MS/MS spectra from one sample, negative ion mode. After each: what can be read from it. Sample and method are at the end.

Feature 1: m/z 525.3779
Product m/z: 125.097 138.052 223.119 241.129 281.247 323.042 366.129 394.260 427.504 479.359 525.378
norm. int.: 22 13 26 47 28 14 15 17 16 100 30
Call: Composition C30H53O7-; not identified further. This scan alone may not settle the call. The spectrum may be mixed. Eluted at 159 s. CE 35.

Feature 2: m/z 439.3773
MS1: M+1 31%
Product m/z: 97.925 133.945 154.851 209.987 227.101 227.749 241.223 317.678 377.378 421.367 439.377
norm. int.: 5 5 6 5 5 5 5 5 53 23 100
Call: Precursor loses H2O to 421.367. Assigned ions: 421.367 C27H49O3-, 377.378 C26H49O-. Ion formula probably C27H51O4-. Eluted at 160 s. CE 35.
Candidates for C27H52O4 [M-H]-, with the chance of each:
  heptacosanedioic acid, O=C(O)CCCCCCCCCCCCCCCCCCCCCCCCCC(=O)O 0.16
  none of these 0.84

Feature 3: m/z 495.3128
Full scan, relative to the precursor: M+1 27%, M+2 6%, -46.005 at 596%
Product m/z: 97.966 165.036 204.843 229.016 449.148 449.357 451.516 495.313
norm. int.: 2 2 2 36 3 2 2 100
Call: Composition C28H47O5S-; not identified further. Class: Prenol lipids. This scan alone may not settle the call. Eluted at 161 s. CE 35.

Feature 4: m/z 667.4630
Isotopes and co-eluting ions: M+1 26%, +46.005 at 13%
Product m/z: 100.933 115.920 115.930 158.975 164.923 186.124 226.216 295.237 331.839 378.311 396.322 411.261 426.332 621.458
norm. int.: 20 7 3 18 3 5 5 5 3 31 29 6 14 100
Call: Precursor loses CH2O2 to 621.458. Fragments: 621.458 C34H61N4O6-, 396.322 C22H42N3O3-, 378.311 C22H40N3O2-. Ion formula probably C35H63N4O8-. Eluted at 166 s. CE 35.

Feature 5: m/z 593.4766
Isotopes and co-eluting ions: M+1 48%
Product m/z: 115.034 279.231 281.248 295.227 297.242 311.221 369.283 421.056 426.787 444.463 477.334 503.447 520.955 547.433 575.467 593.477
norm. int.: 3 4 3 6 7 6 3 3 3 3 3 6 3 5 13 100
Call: Precursor loses H2O to 575.467, C2H6O to 547.433. Fragments: 575.467 C36H63O5-, 311.221 C18H31O4-, 297.242 C18H33O3-, 295.227 C18H31O3-. Ion formula probably C36H65O6-. Eluted at 166 s. CE 35.

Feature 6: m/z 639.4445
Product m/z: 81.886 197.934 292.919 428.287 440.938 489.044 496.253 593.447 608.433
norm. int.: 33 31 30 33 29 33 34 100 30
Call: Ion formula probably C36H63O9-. Some main peaks are unassigned, so the spectrum may be mixed. Eluted at 166 s. CE 35.

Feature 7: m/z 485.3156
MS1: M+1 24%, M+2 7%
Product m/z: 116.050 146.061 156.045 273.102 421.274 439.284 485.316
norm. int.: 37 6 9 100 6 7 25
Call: Formula candidates: C32H41N2O2- 0.37. Eluted at 167 s. CE 35.

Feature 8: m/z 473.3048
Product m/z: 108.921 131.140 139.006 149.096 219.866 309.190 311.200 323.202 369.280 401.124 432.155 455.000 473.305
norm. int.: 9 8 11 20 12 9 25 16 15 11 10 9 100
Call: Composition C32H41O3-; not identified further. This scan alone may not settle the call. Eluted at 168 s. CE 35.

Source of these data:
Sample origin: Homo sapiens
Instrument: Obitrap ID-X Tribrid
Sample: time: 834 days post-mortem; method: HILIC, negative ESI, metabolomics; material: tibial bone; clinical group: deceased body donor; decomposition stage: Skeletonised
Title: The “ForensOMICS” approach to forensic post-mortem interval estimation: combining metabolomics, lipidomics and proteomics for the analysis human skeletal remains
